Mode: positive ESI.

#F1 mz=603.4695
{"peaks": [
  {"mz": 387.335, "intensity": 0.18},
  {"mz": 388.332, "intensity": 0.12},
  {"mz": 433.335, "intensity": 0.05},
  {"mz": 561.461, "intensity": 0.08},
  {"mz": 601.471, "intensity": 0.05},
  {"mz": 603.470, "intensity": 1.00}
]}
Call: Best ion formula, uncertain: C36H68KO4+. This ion alone may not settle the call. Retention 11.2 min.
Peak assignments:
  m/z 387.335 C25H48K+
  m/z 561.461 C34H66KO3+ (loss of C2H2O)
  m/z 603.470 C36H68KO4+ precursor

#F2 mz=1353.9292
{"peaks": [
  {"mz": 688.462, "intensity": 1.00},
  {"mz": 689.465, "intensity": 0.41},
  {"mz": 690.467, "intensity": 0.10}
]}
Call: The ion is C70H126N10NaO14+. This ion alone may not settle the call. Much of the strong signal is not assigned to this ion. Retention 9.1 min.

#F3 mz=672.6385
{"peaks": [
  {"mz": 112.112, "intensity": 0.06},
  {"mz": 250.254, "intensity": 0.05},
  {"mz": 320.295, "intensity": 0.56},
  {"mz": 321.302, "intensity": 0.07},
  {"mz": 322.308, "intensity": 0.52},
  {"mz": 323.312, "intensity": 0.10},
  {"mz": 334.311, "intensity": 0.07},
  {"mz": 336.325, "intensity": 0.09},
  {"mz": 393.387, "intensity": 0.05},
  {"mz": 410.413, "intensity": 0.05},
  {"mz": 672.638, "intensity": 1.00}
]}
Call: Small ions: 112.112 C7H14N+. Tentative formulas, best first: C43H82N3O2+ (score 0.44, explains 91%). Retention 10.9 min.

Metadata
Organism listed for the study: Homo sapiens
MS platform: maXis
Preparation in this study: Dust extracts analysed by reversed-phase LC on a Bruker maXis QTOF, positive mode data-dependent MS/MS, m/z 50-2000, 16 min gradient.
Data set: Mattress Dust
Repository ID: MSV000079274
